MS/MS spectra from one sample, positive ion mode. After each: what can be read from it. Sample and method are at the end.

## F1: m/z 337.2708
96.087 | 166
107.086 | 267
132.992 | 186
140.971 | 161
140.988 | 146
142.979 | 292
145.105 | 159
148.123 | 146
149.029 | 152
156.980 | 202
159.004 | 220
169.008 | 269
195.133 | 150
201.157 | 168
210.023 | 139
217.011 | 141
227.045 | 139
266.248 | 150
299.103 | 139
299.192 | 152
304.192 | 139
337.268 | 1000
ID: Composition C19H38NaO3+; not identified further. Another ion of the same compound would help confirm this. Much of the strong signal is not assigned to this ion. RT = 722 s

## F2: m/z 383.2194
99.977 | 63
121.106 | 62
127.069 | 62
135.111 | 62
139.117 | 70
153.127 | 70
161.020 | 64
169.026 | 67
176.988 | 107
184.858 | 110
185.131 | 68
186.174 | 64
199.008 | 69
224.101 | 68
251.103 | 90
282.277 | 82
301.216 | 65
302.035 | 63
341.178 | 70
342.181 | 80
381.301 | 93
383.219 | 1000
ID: Ion formula probably C22H32NaO4+. RT = 762 s

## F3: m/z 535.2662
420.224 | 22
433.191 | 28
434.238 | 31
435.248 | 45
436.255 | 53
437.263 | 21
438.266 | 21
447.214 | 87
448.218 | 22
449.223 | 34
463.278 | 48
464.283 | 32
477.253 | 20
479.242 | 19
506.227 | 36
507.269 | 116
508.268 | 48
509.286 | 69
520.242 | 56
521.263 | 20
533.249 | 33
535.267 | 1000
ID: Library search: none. No confident formula. Mass differences fit CO to 507.269. RT = 757 s

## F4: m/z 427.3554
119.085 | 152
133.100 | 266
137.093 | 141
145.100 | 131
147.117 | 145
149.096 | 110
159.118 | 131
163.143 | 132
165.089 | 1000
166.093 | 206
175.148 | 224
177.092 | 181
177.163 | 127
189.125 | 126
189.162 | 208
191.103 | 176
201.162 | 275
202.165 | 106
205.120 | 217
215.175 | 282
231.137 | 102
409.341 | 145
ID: Composition C29H47O2+; not identified further. A better scan would help confirm this. Much of the strong signal is not assigned to this ion. RT = 732 s

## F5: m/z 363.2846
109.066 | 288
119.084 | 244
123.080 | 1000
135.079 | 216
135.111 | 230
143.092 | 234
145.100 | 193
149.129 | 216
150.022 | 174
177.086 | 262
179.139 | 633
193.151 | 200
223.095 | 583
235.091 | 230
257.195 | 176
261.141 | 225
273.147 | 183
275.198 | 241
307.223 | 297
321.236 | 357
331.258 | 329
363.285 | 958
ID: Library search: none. No confident formula. Mass differences fit CH4O to 331.258, C3H6 to 321.236, C4H8 to 307.223. RT = 798 s

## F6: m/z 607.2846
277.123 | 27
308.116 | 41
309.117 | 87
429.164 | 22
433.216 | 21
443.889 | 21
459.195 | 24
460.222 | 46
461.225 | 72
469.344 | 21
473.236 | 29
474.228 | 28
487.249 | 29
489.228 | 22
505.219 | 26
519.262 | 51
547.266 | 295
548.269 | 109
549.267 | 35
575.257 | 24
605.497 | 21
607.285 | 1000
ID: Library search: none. No confident formula. Mass differences fit C2H4O2 to 547.266, C6H10O4 to 461.225. RT = 794 s

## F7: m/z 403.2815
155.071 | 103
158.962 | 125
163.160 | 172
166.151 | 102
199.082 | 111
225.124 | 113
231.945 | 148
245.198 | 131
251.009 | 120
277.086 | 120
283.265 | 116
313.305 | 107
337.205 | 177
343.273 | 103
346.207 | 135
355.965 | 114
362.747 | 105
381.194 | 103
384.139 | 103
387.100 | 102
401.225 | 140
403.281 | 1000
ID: Ion formula probably C25H39O4+. A better scan would help confirm this. Much of the strong signal is not assigned to this ion. RT = 717 s

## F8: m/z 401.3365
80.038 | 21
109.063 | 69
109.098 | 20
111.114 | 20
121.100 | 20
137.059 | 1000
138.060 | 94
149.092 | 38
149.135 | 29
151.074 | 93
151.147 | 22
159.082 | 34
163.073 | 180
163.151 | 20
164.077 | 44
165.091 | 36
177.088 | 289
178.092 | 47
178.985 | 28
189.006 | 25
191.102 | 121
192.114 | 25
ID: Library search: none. Tentative formulas, best first: C22H45N2O4+ 0.15. RT = 744 s

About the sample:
Listed for the study as a whole: Homo sapiens, Rattus norvegicus
Instrument: maXis
Preparation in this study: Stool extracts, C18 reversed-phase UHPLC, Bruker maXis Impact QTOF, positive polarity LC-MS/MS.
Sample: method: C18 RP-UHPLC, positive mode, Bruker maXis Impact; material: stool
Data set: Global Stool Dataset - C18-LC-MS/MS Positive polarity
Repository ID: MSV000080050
